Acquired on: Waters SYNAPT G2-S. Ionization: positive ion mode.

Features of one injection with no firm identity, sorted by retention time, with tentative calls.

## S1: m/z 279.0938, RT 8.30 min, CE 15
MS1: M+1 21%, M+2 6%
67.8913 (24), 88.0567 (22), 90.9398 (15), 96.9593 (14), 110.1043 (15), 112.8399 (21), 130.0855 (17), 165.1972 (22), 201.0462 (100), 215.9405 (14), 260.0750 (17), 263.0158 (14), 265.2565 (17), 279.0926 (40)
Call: The ion is C18H16OP+. This scan alone may not settle the call. Some main peaks are unassigned, so the spectrum may be mixed.

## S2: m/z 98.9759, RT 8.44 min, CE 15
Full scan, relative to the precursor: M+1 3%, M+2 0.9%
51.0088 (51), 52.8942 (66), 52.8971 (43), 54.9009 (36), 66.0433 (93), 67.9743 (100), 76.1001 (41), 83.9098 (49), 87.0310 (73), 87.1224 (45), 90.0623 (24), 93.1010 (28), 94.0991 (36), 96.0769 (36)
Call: Reads as inorganic or metal-containing ion. This scan alone may not settle the call. (p = 0.76)

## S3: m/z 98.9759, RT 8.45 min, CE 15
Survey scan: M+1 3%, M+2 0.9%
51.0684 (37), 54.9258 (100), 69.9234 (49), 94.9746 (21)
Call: Reads as inorganic or metal-containing ion. This scan alone may not settle the call. (p = 0.75)

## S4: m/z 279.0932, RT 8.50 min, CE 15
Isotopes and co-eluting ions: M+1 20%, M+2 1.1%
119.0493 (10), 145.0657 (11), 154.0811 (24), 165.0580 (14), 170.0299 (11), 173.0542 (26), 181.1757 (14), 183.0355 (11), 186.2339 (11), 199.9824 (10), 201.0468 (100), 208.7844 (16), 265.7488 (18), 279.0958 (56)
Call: Best structure, with high confidence: Triphenylphosphine oxide, O=P(c1ccccc1)(c1ccccc1)c1ccccc1 (C18H15OP, [M+H]+).

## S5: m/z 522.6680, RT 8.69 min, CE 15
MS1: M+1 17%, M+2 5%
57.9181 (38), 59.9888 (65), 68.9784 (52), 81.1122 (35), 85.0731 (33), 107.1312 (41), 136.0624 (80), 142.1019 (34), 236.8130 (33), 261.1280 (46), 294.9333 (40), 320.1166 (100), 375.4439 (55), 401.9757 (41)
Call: Reads as multiply charged ion. This ion alone may not settle the call. (p = 0.90)

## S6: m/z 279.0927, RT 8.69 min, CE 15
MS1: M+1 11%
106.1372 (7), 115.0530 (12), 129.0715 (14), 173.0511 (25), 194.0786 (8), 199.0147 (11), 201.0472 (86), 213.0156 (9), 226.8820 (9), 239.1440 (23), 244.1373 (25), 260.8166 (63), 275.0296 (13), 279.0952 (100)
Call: [M+H]+ of C18H15OP; best candidate, uncertain: Triphenylphosphine oxide, O=P(c1ccccc1)(c1ccccc1)c1ccccc1.

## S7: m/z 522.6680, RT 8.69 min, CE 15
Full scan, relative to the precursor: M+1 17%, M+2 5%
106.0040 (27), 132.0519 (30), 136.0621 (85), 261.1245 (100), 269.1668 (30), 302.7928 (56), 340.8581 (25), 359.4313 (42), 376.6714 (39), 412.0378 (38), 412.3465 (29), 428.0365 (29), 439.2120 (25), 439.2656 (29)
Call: Reads as multiply charged ion. This ion alone may not settle the call. (p = 0.90)

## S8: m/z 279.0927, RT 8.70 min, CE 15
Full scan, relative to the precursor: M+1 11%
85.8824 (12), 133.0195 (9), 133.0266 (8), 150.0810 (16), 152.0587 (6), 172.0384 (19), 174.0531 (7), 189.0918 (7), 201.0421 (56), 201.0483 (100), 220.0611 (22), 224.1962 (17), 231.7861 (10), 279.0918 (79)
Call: The ion is C18H16OP+. This scan alone may not settle the call.

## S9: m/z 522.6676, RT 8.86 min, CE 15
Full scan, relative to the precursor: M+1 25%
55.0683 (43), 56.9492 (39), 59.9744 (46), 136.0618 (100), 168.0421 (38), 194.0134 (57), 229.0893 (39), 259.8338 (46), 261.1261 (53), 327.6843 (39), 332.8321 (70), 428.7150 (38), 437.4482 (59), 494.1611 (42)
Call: Reads as multiply charged ion. This ion alone may not settle the call. (p = 0.90)

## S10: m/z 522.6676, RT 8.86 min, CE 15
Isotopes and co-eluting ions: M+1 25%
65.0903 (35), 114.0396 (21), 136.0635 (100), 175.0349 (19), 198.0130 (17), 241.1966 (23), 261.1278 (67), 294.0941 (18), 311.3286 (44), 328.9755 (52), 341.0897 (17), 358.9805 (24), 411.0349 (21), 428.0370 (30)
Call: Reads as multiply charged ion. This ion alone may not settle the call. (p = 0.90)

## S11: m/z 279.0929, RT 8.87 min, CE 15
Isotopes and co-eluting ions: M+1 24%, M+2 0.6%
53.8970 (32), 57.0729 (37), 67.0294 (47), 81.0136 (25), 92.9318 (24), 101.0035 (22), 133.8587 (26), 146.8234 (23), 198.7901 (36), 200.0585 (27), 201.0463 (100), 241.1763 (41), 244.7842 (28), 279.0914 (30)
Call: The ion is C18H16OP+. This scan alone may not settle the call. Some main peaks are unassigned, so the spectrum may be mixed.

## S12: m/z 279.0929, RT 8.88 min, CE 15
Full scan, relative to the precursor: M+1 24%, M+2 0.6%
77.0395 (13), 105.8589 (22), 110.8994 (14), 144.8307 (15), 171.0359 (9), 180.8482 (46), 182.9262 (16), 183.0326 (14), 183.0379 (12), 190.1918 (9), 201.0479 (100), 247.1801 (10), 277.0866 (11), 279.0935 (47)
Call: [M+H]+ of C18H15OP; best candidate, uncertain: Triphenylphosphine oxide, O=P(c1ccccc1)(c1ccccc1)c1ccccc1.

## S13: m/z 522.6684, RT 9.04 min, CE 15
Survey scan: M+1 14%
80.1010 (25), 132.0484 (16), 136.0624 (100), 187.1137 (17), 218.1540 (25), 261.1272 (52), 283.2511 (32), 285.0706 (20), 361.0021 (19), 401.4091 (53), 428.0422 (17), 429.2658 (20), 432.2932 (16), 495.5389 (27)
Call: Reads as multiply charged ion. This ion alone may not settle the call. (p = 0.90)

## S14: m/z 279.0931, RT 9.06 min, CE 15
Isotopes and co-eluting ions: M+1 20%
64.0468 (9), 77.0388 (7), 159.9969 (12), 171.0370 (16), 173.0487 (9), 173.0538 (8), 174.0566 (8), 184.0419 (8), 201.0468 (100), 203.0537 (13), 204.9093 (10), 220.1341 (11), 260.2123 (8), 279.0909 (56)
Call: [M+H]+ of C18H15OP; best candidate, uncertain: Triphenylphosphine oxide, O=P(c1ccccc1)(c1ccccc1)c1ccccc1. Likely class: Benzene and substituted derivatives. (p = 0.62).
Ranked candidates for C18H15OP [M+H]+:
  62% Triphenylphosphine oxide, O=P(c1ccccc1)(c1ccccc1)c1ccccc1
  38% other
Peaks:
  201.0468 = C12H10OP+
  279.0909 = C18H16OP+ precursor

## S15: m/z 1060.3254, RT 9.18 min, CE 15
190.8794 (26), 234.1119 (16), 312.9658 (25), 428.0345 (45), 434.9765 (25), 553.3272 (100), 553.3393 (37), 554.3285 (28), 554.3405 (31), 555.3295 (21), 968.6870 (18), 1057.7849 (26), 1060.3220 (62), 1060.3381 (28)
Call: Ion formula probably C39H65N7O19P3S+. The spectrum may be mixed.

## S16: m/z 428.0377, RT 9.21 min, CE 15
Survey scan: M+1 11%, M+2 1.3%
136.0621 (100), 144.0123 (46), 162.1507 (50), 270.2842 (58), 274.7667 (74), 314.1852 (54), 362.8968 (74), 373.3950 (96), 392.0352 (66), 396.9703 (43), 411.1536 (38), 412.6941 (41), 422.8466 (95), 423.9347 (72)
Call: The ion is C10H16N5O10P2+. This scan alone may not settle the call. Some main peaks are unassigned, so the spectrum may be mixed.

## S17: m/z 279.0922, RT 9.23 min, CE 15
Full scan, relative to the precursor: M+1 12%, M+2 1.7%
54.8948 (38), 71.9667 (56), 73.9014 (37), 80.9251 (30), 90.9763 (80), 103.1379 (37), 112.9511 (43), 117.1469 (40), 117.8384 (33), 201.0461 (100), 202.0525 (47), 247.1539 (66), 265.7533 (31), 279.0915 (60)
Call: The ion is C18H16OP+. This scan alone may not settle the call. Some main peaks are unassigned, so the spectrum may be mixed.

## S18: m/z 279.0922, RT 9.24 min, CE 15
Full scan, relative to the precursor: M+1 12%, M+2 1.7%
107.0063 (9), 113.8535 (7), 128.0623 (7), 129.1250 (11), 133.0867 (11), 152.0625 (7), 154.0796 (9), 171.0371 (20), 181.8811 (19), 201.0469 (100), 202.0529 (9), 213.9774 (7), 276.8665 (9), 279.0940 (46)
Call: [M+H]+ of C18H15OP; best candidate, uncertain: Triphenylphosphine oxide, O=P(c1ccccc1)(c1ccccc1)c1ccccc1. Likely class: Benzene and substituted derivatives. (p = 0.62).
Ranked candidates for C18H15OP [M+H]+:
  62% Triphenylphosphine oxide, O=P(c1ccccc1)(c1ccccc1)c1ccccc1
  38% other
Peaks:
  201.0469 = C12H10OP+
  279.0940 = C18H16OP+ precursor

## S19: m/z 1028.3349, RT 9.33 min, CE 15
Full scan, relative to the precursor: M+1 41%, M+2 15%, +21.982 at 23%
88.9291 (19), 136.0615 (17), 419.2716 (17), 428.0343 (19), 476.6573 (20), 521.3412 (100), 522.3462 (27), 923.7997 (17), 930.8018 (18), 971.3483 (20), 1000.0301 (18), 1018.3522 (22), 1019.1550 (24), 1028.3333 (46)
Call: Ion formula probably C39H65N7O17P3S+. Some main peaks are unassigned, so the spectrum may be mixed.

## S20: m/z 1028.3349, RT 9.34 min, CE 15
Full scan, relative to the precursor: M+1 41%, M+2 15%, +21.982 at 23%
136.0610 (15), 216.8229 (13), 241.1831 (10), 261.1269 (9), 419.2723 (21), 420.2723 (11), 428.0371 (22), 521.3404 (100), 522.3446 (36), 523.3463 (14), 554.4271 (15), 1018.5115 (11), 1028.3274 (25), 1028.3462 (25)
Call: Ion C39H65N7O17P3S+, likely [M+H]+ of C39H64N7O17P3S; structure open. Some main peaks are unassigned, so the spectrum may be mixed.

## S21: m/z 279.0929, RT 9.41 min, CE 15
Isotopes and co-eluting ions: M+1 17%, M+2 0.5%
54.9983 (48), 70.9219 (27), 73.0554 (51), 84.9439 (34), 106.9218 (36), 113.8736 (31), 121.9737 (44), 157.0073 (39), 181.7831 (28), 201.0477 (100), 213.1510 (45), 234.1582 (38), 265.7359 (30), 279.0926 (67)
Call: The ion is C18H16OP+. This scan alone may not settle the call. Some main peaks are unassigned, so the spectrum may be mixed.

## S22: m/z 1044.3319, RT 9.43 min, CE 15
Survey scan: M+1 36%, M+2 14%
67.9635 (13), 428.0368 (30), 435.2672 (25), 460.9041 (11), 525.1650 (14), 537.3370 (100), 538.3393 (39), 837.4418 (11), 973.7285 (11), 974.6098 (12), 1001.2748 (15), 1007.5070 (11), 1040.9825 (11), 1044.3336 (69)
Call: Ion formula probably C39H65N7O18P3S+. Some main peaks are unassigned, so the spectrum may be mixed.

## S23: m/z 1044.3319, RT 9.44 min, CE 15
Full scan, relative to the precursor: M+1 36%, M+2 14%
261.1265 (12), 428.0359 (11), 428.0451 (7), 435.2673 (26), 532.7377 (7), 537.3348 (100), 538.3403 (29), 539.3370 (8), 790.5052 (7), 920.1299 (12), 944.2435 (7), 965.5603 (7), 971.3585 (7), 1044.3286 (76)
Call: Ion C39H65N7O18P3S+, likely [M+H]+ of C39H64N7O18P3S; structure open. Some main peaks are unassigned, so the spectrum may be mixed.

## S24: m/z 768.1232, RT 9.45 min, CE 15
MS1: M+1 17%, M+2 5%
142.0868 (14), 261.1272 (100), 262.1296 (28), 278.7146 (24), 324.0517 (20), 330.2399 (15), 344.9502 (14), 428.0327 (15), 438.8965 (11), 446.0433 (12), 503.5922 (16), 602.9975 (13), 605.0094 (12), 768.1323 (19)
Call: [M+H]+ of C21H36N7O16P3S; best candidate, uncertain: Coenzyme a, CC(C)(COP(=O)(O)OP(=O)(O)OCC1OC(n2cnc3c(N)ncnc32)C(O)C1OP(=O)(O)O)C(O)C(=O)NCCC(=O)NCCS. Likely class: Purine nucleotides. (p = 0.56).
Ranked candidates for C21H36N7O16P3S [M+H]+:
  56% Coenzyme a, CC(C)(COP(=O)(O)OP(=O)(O)OCC1OC(n2cnc3c(N)ncnc32)C(O)C1OP(=O)(O)O)C(O)C(=O)NCCC(=O)NCCS
  22% CC(C)(COP(=O)(O)OP(=O)(O)OCC1OC(n2cnc3c(N)ncnc32)C(OP(=O)(O)O)C1O)C(O)C(=O)NCCC(=O)NCCS
  11% CC(C)(CC(O)C(=O)NCCC(=O)NCCS)OP(=O)(O)OP(=O)(O)OCC1OC(n2cnc3c(N)ncnc32)C(O)C1OP(=O)(O)O
  4% CC(C)(COP(=O)(OCC1OC(n2cnc3c(N)ncnc32)C(O)C1OP(=O)(O)O)OP(=O)(O)O)C(O)C(=O)NCCC(=O)NCCS
  7% other
Peaks:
  142.0868 = C7H12NO2+

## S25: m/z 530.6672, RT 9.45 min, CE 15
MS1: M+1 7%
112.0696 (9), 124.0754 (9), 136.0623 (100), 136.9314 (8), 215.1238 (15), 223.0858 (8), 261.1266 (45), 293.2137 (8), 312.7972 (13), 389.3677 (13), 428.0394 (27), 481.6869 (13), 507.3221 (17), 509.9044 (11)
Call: Unassigned.

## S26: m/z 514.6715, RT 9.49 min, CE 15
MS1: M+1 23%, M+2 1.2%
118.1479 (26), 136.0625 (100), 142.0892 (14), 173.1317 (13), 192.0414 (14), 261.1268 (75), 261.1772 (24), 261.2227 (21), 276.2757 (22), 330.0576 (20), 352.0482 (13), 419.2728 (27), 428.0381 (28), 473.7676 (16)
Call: No annotation.

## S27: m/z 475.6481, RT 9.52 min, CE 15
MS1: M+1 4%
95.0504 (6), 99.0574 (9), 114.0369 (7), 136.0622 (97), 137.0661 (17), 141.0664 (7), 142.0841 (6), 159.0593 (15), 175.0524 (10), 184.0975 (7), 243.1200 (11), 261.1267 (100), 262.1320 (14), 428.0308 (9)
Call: Reads as multiply charged ion. This ion alone may not settle the call. (p = 0.90)

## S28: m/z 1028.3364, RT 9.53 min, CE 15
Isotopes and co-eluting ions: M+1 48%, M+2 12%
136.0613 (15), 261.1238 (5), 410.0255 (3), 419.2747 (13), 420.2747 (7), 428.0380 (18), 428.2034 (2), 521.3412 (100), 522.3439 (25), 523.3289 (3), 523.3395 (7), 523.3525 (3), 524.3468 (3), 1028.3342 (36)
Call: The ion is C39H65N7O17P3S+. Some main peaks are unassigned, so the spectrum may be mixed.

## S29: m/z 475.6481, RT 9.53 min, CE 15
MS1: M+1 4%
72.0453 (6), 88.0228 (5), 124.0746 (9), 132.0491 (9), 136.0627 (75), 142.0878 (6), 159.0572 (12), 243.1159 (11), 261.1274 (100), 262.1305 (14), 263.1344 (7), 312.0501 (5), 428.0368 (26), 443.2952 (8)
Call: Reads as multiply charged ion. This ion alone may not settle the call. (p = 0.90)
